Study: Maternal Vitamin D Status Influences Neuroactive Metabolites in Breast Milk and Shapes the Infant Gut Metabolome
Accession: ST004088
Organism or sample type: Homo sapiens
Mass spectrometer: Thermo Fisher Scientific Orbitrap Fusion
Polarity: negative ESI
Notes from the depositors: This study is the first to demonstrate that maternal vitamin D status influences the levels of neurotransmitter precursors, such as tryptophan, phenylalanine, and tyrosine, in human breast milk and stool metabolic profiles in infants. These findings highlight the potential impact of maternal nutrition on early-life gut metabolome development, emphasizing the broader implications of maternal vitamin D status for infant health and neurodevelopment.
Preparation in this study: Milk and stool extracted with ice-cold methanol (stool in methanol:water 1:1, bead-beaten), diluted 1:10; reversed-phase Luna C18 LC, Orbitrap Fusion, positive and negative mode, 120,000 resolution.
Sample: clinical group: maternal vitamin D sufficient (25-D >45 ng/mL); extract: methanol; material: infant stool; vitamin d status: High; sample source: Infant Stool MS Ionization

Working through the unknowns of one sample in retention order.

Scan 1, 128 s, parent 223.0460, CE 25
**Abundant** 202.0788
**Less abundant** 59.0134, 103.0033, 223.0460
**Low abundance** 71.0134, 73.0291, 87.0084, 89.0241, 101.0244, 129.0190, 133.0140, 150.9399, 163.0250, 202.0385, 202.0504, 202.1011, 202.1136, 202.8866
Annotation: Best ion formula, uncertain: C7H11O8-. Much of the strong signal is not assigned to this ion.

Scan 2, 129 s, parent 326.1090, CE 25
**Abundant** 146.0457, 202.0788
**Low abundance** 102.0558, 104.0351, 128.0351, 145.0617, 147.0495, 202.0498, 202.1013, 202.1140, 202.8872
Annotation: Neutral losses: C6H12O6 to 146.0457.

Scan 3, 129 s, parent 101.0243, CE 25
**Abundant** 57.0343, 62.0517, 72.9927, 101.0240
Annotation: Ion C4H5O3-, likely [M-H]- of C4H6O3; structure open.
Fragment ions: 57.0343 = C3H5O- | 72.9927 = C2HO3- | 101.0240 = C4H5O3- (precursor)
Structure candidates for C4H6O3 [M-H]-, most likely first: 2,2-dihydroxy-3-methylcyclopropan-1-one, CC1C(=O)C1(O)O, p=0.26 | 3-ethyl-3-hydroxyoxiran-2-one, CCC1(O)OC1=O, p=0.06 | 3-hydroxybut-3-enoic Acid, C=C(O)CC(=O)O, p=0.04 | Acetoacetic acid, CC(=O)CC(=O)O, p=0.04 | none of these, p=0.60

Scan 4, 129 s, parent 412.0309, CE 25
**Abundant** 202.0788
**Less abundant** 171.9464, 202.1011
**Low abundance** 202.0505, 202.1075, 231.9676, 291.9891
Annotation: Reads as copper adduct ion (CuC13H19NO10-).

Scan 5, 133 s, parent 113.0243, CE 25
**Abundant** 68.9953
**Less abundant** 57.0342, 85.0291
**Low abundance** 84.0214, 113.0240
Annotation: Composition C5H5O3-; not identified further. Possibly formed in the source. Much of the strong signal is not assigned to this ion.

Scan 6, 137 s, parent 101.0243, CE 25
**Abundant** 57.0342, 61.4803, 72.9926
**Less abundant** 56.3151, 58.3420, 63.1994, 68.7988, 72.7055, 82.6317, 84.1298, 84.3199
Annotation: Ion C4H5O3-, likely [M-H]- of C4H6O3; structure open. Much of the strong signal is not assigned to this ion.

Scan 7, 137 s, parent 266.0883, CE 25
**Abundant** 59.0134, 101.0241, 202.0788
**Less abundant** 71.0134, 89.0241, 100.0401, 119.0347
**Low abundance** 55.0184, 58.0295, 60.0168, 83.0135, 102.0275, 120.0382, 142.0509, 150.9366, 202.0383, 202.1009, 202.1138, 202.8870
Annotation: Composition C9H16NO8-; not identified further. Class: Organooxygen compounds.
Fragment ions: 59.0134 = C2H3O2- | 71.0134 = C3H3O2- | 83.0135 = C4H3O2- | 89.0241 = C3H5O3- | 100.0401 = C4H6NO2- | 101.0241 = C4H5O3- | 119.0347 = C4H7O4- | 142.0509 = C6H8NO3-

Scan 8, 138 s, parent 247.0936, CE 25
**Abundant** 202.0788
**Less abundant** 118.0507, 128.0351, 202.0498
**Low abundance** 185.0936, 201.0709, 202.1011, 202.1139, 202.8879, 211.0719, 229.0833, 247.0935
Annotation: Neutral losses: C5H7NO3 to 118.0507.

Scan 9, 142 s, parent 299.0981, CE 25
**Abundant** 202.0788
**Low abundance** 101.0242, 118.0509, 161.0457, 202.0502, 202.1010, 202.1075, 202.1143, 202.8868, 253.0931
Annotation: Composition C10H19O10-; not identified further. Much of the strong signal is not assigned to this ion.

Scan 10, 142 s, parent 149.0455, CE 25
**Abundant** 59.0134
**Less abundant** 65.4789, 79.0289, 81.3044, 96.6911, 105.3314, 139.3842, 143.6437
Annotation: Composition C5H9O5-; not identified further. Much of the strong signal is not assigned to this ion.

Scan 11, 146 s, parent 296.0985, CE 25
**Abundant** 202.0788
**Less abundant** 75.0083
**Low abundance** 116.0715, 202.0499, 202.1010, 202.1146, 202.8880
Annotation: Unassigned.

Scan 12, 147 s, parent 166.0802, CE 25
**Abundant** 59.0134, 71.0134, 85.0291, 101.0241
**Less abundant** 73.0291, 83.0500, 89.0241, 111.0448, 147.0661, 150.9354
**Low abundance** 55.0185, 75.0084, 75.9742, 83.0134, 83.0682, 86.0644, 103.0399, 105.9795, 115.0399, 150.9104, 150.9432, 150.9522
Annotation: [M-H]- of C6H14O5; best candidate, uncertain: Fucitol, CC(O)C(O)C(O)C(O)CO. Class: Organooxygen compounds. The selected precursor is its M+1 isotope peak.

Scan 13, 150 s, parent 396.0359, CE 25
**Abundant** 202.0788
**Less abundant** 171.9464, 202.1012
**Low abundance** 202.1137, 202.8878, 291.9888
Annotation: Tentative formulas, best first: C11H16N3O9P2- (59% of fragment height).

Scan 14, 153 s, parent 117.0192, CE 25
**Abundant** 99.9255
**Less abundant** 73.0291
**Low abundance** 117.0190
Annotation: Ion C4H5O4-, likely [M-H]- of C4H6O4; structure open. The spectrum may be mixed.

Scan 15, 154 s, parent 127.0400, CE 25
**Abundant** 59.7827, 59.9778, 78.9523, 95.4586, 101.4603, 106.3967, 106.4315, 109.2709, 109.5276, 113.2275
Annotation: Composition C6H7O3-; not identified further. A better scan would help confirm this. Much of the strong signal is not assigned to this ion.
